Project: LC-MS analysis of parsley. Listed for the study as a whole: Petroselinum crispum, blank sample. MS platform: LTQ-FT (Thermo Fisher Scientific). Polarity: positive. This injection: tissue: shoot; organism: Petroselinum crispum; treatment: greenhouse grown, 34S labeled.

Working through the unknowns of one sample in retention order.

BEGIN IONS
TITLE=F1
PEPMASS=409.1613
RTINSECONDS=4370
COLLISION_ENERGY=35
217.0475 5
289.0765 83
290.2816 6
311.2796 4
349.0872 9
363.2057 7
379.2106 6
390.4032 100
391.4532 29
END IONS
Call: Best ion formula, uncertain: C22H26NaO6+. Another ion of the same compound would help confirm this. Some main peaks are unassigned, so the spectrum may be mixed.

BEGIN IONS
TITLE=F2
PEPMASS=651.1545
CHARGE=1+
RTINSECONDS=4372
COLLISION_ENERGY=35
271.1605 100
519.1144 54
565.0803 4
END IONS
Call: Composition C29H31O17+; not identified further. This scan alone may not settle the call. Some main peaks are unassigned, so the spectrum may be mixed.

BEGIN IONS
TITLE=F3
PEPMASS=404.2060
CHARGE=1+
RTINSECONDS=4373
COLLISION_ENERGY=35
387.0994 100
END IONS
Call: Best ion formula, uncertain: C22H30NO6+. Another ion of the same compound would help confirm this. Some main peaks are unassigned, so the spectrum may be mixed.

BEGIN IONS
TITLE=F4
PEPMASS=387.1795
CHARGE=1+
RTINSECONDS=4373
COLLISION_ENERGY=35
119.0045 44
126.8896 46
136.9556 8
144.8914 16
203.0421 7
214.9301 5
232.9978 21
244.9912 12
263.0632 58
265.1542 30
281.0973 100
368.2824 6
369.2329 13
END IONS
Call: Best ion formula, uncertain: C22H27O6+. This scan alone may not settle the call. Some main peaks are unassigned, so the spectrum may be mixed.

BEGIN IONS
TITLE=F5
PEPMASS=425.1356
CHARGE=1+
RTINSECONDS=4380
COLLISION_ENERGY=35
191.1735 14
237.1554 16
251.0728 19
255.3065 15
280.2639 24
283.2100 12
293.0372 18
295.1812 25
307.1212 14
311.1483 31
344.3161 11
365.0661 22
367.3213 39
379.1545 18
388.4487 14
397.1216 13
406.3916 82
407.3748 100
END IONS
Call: Best ion formula, uncertain: C22H26KO6+. Another ion of the same compound would help confirm this. Some main peaks are unassigned, so the spectrum may be mixed.

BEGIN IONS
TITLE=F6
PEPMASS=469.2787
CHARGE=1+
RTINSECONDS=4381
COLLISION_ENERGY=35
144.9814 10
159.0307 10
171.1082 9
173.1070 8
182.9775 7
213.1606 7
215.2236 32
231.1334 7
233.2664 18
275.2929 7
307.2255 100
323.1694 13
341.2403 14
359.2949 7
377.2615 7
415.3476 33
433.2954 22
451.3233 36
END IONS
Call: Best ion formula, uncertain: C25H41O8+. Some main peaks are unassigned, so the spectrum may be mixed.

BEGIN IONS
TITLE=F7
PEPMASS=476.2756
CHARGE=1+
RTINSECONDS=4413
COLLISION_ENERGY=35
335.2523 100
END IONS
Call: Composition C23H43NO7P+; not identified further. This scan alone may not settle the call.

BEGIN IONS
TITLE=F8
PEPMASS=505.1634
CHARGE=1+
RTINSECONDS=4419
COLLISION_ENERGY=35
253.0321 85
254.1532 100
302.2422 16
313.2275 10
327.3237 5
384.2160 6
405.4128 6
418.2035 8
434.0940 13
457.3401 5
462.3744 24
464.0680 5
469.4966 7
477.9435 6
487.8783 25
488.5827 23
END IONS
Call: Tentative formulas, best first: C24H29N2O8S+ 0.11.

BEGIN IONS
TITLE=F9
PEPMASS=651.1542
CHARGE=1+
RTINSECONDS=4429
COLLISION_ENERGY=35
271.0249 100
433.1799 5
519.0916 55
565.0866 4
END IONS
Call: Tentative formulas, best first: C23H32N4O16P+ 0.14.

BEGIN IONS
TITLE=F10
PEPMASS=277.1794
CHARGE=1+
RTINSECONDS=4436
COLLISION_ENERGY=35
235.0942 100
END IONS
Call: Best ion formula, uncertain: C17H25O3+. This scan alone may not settle the call. Some main peaks are unassigned, so the spectrum may be mixed.

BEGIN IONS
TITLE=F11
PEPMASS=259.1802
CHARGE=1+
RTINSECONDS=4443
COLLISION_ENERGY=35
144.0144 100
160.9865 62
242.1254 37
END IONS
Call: Composition C16H23N2O+; not identified further. This scan alone may not settle the call. Some main peaks are unassigned, so the spectrum may be mixed.

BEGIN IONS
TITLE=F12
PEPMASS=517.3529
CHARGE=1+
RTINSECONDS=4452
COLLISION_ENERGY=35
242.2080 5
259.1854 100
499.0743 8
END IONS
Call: Best ion formula, uncertain: C32H45N4O2+. Another ion of the same compound would help confirm this. Some main peaks are unassigned, so the spectrum may be mixed.

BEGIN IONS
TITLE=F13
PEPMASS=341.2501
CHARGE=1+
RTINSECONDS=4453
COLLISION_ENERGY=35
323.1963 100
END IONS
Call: Best ion formula, uncertain: C20H37O2S+. This scan alone may not settle the call. Some main peaks are unassigned, so the spectrum may be mixed.

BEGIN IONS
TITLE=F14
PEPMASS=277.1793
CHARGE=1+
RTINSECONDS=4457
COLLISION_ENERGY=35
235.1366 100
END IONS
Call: Composition C17H25O3+; not identified further. This scan alone may not settle the call. Some main peaks are unassigned, so the spectrum may be mixed.

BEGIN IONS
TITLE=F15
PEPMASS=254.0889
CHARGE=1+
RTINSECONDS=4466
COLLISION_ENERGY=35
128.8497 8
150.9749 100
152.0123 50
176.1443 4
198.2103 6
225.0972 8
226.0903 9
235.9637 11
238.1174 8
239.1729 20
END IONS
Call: Best ion formula, uncertain: C16H13O3+. The selected precursor is its M+1 isotope peak.

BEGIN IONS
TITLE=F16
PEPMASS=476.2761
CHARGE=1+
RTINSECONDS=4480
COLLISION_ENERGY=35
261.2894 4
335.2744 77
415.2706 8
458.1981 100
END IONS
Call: Composition C23H43NO7P+; not identified further. This scan alone may not settle the call. Some main peaks are unassigned, so the spectrum may be mixed.

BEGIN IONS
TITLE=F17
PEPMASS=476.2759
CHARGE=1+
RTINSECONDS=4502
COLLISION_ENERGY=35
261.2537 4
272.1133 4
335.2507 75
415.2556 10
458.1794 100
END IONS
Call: Composition C23H43NO7P+; not identified further. This scan alone may not settle the call. Some main peaks are unassigned, so the spectrum may be mixed.

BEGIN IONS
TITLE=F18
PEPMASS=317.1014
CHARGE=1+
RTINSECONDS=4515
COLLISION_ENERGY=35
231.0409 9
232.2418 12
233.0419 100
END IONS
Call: Composition C17H17O6+; not identified further. This scan alone may not settle the call. Some main peaks are unassigned, so the spectrum may be mixed.

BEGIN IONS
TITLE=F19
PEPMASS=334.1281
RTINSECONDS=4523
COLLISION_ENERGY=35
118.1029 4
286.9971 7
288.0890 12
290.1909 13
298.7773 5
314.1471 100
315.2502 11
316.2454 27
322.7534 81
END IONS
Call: Composition C17H20NO6+; not identified further. Another ion of the same compound would help confirm this. Some main peaks are unassigned, so the spectrum may be mixed.

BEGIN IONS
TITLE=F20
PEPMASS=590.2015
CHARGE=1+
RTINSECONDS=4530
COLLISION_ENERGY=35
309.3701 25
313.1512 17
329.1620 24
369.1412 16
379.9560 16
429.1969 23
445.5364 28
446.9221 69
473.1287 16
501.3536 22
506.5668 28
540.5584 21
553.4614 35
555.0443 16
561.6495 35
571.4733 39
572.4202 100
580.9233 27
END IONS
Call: Composition C32H32NO10+; not identified further. Another ion of the same compound would help confirm this. Some main peaks are unassigned, so the spectrum may be mixed.

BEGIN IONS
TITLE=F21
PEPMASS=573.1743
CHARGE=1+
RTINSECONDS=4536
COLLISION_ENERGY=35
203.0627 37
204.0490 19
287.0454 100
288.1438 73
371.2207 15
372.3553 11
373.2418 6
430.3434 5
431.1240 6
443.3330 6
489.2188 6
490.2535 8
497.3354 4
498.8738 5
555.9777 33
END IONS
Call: Composition C32H29O10+; not identified further. Another ion of the same compound would help confirm this. Some main peaks are unassigned, so the spectrum may be mixed.

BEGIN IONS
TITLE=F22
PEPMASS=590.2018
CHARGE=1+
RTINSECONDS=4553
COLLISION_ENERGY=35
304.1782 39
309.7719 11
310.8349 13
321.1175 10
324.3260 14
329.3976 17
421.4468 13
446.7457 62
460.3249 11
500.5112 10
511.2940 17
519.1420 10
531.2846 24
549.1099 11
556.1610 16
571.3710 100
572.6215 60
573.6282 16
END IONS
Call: Composition C32H32NO10+; not identified further. Another ion of the same compound would help confirm this. Some main peaks are unassigned, so the spectrum may be mixed.

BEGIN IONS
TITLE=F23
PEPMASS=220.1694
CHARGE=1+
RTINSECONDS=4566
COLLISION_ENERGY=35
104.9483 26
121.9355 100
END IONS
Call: Composition C14H22NO+; not identified further. This scan alone may not settle the call. Some main peaks are unassigned, so the spectrum may be mixed.

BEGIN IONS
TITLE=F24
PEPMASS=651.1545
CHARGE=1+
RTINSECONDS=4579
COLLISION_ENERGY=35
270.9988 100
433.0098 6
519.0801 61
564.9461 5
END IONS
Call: Composition C29H31O17+; not identified further. This scan alone may not settle the call. Some main peaks are unassigned, so the spectrum may be mixed.

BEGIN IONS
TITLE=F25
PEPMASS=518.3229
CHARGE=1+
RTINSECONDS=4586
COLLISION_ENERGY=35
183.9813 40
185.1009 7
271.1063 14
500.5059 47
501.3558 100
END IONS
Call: Composition C26H49NO7P+; not identified further. This scan alone may not settle the call. Some main peaks are unassigned, so the spectrum may be mixed.
